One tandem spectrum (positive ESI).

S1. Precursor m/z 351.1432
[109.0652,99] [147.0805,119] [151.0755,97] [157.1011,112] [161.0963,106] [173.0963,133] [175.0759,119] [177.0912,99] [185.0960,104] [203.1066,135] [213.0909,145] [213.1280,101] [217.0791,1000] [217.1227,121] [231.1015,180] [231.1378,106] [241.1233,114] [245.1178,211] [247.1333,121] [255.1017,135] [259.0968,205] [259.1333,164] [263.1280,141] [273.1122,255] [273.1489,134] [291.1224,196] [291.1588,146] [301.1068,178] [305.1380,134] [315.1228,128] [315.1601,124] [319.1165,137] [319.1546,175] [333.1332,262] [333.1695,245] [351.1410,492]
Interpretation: Mass differences fit H2O to 333.1332, 2 H2O to 315.1228, CH2O2 to 305.1380, C2H4O2 to 291.1224. Fragments with one fitting formula: 157.1011 C12H13+, 109.0652 C7H9O+. It comes off at 893 s.

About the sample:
Source given for the study: environmental samples
Material: algae extract 15% in marine DOM
Method: laboratory 8
Extract: PPL solid-phase extraction
Data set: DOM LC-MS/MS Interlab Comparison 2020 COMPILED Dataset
